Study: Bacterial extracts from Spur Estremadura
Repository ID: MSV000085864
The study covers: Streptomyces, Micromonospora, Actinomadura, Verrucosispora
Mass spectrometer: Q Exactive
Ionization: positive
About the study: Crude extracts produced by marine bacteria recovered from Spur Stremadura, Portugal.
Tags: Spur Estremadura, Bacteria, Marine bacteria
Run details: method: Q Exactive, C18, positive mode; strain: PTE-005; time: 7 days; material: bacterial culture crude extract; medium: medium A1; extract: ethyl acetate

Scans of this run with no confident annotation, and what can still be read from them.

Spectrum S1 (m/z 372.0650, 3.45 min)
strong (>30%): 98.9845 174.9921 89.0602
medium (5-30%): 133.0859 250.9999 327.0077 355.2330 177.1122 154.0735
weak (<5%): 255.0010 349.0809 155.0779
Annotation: Small ions: 133.0859 C6H13O3+, 89.0602 C4H9O2+. Possible markers: 133.0859 (polyethylene glycol unit), 89.0602 (polyethylene glycol unit).

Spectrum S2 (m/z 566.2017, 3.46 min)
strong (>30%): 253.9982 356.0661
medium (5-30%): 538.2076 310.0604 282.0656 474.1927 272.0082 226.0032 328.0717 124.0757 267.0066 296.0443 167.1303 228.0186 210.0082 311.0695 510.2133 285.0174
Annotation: Losses from the precursor: CO to 538.2076. Small ions: 124.0757 C7H10NO+.

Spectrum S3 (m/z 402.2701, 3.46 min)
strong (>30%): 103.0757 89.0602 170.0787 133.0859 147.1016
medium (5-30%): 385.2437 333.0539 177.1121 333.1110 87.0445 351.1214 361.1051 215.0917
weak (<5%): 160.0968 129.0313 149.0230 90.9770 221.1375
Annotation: [M+NH4]+ of C17H36O9, probably COCCOCCOCCOCCOCCOCCOCCOCCO. Class: Organooxygen compounds.
Chance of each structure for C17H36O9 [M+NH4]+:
COCCOCCOCCOCCOCCOCCOCCOCCO 0.73
none of these 0.27
Annotated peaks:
385.2437 C17H37O9+ loss of NH3
215.0917 C10H15O5+ loss of C7H25NO4
177.1121 C8H17O4+
160.0968 C7H14NO3+
149.0230 C8H5O3+
147.1016 C7H15O3+ (piece *CCOCCOCCOC)
133.0859 C6H13O3+
103.0757 C5H11O2+ (piece *CCOCCOC)
89.0602 C4H9O2+
87.0445 C4H7O2+

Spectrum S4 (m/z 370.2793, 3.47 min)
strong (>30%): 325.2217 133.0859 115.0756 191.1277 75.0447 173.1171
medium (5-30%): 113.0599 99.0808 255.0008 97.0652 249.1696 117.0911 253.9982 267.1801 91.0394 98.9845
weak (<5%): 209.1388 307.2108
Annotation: Ion C17H40NO7+, likely [M+NH4]+ of C17H36O7; structure open.
Annotated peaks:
325.2217 C15H33O7+ loss of C2H7N
307.2108 C15H31O6+ loss of C2H9NO
267.1801 C12H27O6+ loss of C5H13NO
209.1388 C9H21O5+ loss of C8H19NO2
191.1277 C9H19O4+ loss of C8H21NO3
173.1171 C9H17O3+ loss of C8H23NO4
133.0859 C6H13O3+
117.0911 C6H13O2+
115.0756 C6H11O2+
113.0599 C6H9O2+
99.0808 C6H11O+
97.0652 C6H9O+
91.0394 C3H7O3+
75.0447 C3H7O2+

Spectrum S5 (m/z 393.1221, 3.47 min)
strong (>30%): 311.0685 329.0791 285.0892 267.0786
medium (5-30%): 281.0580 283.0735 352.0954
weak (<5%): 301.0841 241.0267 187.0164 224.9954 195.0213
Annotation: Reads as iron adduct ion (FeC18H27NO5+).

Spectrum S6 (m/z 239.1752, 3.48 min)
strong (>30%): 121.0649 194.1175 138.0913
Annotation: Ion C13H23N2O2+, likely [M+NH4]+ of C13H19NO2; structure open. Class: Phenols.
Chance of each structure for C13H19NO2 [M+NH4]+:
CCC(C)C(=O)NCCc1ccc(O)cc1 0.13
C5:0 Tyramine, CCCCC(=O)NCCc1ccc(O)cc1 0.08
N-[2-(4-hydroxyphenyl)ethyl]-3-methylbutanamide, CC(C)CC(=O)NCCc1ccc(O)cc1 0.06
none of these 0.73
Annotated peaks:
194.1175 C11H16NO2+ loss of C2H7N
138.0913 C8H12NO+ loss of C5H11NO
121.0649 C8H9O+ loss of C5H14N2O

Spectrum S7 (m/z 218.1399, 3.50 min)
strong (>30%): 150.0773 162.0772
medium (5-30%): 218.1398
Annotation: Tentatively 9-methyl-N-(3-methylbut-2-enyl)purin-6-amine, CC(C)=CCNc1ncnc2c1ncn2C (C11H15N5, [M+H]+).
Chance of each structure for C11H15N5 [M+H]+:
9-methyl-N-(3-methylbut-2-enyl)purin-6-amine, CC(C)=CCNc1ncnc2c1ncn2C 0.51
CC(C)=CCNc1ncnc2c1cnn2C 0.07
7-methyl-N-(3-methylbut-2-enyl)purin-6-amine, CC(C)=CCNc1ncnc2ncn(C)c12 0.07
none of these 0.35
Annotated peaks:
218.1398 C11H16N5+ (precursor)
162.0772 C7H8N5+ loss of C4H8
150.0773 C6H8N5+ loss of C5H8

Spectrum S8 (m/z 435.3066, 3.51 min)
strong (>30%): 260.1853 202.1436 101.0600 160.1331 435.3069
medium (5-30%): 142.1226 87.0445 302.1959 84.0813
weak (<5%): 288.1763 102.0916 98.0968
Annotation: Ranked ion formulas (unconfirmed): C21H43N2O7+ (score 0.79, explains 95%). If C21H43N2O7+: assigned ions: 302.1959 C15H28NO5+, 260.1853 C13H26NO4+, 202.1436 C10H20NO3+, 160.1331 C8H18NO2+, 142.1226 C8H16NO+, 102.0916 C5H12NO+, 101.0600 C5H9O2+, 87.0445 C4H7O2+, 84.0813 C5H10N+.

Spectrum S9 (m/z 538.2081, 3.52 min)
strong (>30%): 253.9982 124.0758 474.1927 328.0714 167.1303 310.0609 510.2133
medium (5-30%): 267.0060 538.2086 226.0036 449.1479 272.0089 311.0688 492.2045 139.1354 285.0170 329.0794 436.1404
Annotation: Losses from the precursor: CO to 510.2133, CH2O2 to 492.2045, CH2O2 + H2O to 474.1927. Small ions: 124.0758 C7H10NO+.

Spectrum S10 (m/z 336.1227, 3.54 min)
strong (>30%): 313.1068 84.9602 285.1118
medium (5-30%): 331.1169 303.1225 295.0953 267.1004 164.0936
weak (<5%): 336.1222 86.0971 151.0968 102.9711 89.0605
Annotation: Reads as calcium adduct ion (CaC14H22N3O4+).

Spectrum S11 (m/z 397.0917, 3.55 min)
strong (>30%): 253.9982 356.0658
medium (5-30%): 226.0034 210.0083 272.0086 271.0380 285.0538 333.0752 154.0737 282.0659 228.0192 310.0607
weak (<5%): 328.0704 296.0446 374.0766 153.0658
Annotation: Reads as iron adduct ion (FeC17H25O7+).

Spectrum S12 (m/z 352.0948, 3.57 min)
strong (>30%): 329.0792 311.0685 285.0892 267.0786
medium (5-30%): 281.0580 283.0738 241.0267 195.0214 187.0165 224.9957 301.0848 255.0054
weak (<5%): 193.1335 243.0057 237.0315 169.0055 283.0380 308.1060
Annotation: Reads as iron adduct ion (FeC14H22N3O4+).

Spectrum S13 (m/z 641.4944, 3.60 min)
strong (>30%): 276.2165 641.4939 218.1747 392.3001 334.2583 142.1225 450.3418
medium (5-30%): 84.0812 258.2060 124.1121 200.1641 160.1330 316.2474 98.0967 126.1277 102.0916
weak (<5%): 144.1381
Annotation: Best ion formula, uncertain: C32H69N2O10+.
Annotated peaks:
641.4939 C32H69N2O10+ (precursor)
450.3418 C23H48NO7+ loss of C9H21NO3
392.3001 C20H42NO6+
334.2583 C17H36NO5+
316.2474 C17H34NO4+
276.2165 C14H30NO4+
258.2060 C14H28NO3+
218.1747 C11H24NO3+
200.1641 C11H22NO2+
160.1330 C8H18NO2+
142.1225 C8H16NO+
126.1277 C8H16N+
124.1121 C8H14N+
102.0916 C5H12NO+
98.0967 C6H12N+
84.0812 C5H10N+

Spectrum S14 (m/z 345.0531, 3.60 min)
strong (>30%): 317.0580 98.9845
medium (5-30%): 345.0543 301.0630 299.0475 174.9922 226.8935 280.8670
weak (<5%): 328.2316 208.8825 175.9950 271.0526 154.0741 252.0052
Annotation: Losses from the precursor: CO to 317.0580, CO2 to 301.0630, CH2O2 to 299.0475.

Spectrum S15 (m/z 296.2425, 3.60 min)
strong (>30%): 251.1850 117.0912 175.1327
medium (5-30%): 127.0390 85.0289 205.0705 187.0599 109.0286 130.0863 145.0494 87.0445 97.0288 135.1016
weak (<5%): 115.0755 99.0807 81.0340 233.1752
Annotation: Tentatively CCOCC(C)OCC(C)OCC(C)OCC(C)O (C14H30O5, [M+NH4]+). Class: Organooxygen compounds.
Chance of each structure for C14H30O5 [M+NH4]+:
CCOCC(C)OCC(C)OCC(C)OCC(C)O 0.59
2-[2-[2-(2-ethoxypropoxy)propoxy]propoxy]propan-1-ol, CCOC(C)COC(C)COC(C)COC(C)CO 0.06
none of these 0.35
Annotated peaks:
251.1850 C12H27O5+ loss of C2H7N
135.1016 C6H15O3+ loss of C8H19NO2
117.0912 C6H13O2+ loss of C8H21NO3
115.0755 C6H11O2+ loss of C8H23NO3
99.0807 C6H11O+ loss of C8H23NO4
97.0288 C5H5O2+ loss of C9H29NO3
87.0445 C4H7O2+
85.0289 C4H5O2+
81.0340 C5H5O+

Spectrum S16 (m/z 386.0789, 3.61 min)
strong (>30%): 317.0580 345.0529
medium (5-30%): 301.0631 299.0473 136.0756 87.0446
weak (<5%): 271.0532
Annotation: Small ions: 136.0756 C8H10NO+, 87.0446 C4H7O2+. Ranked ion formulas (unconfirmed): C20H17ClNO5+ (score 0.30, explains 97%).

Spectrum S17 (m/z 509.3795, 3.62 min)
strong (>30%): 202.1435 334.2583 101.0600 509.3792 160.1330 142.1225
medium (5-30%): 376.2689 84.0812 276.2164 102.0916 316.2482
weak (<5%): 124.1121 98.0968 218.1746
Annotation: Small ions: 160.1330 C8H18NO2+, 142.1225 C8H16NO+, 102.0916 C5H12NO+, 101.0600 C5H9O2+, 84.0812 C5H10N+. Ranked ion formulas (unconfirmed): C25H53N2O8+ (score 0.34, explains 100%).

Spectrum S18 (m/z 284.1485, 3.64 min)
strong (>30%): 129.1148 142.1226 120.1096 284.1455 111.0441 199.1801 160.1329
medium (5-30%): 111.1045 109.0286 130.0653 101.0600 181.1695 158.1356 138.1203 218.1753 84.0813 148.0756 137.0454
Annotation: Small ions: 142.1226 C8H16NO+, 130.0653 C9H8N+, 111.0441 C6H7O2+, 109.0286 C6H5O2+, 101.0600 C5H9O2+, 84.0813 C5H10N+. Possible markers: 130.0653 (indole methylene), 84.0813 (lysine or pipecolate immonium).

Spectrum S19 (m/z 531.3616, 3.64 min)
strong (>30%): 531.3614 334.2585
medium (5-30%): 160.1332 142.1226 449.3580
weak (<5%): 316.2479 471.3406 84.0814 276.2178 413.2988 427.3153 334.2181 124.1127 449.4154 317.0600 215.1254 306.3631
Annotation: Losses from the precursor: C2H4O2 to 471.3406. Small ions: 160.1332 C8H18NO2+, 142.1226 C8H16NO+, 84.0814 C5H10N+.

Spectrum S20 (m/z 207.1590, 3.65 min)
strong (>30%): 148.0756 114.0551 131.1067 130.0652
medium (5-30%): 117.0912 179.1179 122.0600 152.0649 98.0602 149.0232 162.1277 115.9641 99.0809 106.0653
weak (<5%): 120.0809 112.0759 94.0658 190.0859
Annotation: Best ion formula, uncertain: C10H23O4+. Much of the strong signal is not assigned to this ion.

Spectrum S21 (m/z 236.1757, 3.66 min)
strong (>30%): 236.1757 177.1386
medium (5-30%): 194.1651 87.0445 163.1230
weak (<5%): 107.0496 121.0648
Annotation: Best ion formula, uncertain: C13H22N3O+.
Annotated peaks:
236.1757 C13H22N3O+ (precursor)
194.1651 C11H20N3+ loss of C2H2O
177.1386 C11H17N2+ loss of C2H5NO
163.1230 C10H15N2+ loss of C3H7NO
121.0648 C8H9O+ loss of C5H13N3
107.0496 C7H7O+ loss of C6H15N3

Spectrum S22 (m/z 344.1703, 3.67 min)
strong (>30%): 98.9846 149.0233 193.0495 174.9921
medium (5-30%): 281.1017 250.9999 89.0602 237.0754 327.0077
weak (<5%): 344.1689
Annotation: Best ion formula, uncertain: C16H26NO7+. Much of the strong signal is not assigned to this ion.

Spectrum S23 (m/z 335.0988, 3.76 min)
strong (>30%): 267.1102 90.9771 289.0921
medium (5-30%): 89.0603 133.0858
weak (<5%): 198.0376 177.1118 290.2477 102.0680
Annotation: Small ions: 133.0858 C6H13O3+, 89.0603 C4H9O2+.

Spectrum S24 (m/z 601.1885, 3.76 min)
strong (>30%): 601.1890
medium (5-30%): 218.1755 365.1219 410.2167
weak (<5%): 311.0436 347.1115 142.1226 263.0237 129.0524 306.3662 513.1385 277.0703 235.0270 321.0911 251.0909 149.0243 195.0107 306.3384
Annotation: Best ion formula, uncertain: C28H34NaO13+. This ion alone may not settle the call.

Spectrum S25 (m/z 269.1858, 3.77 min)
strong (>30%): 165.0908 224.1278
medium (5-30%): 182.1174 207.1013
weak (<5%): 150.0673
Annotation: Best ion formula, uncertain: C14H25N2O3+. This scan alone may not settle the call.
Annotated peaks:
224.1278 C12H18NO3+ loss of C2H7N
182.1174 C10H16NO2+ loss of C4H9NO
165.0908 C10H13O2+ loss of C4H12N2O
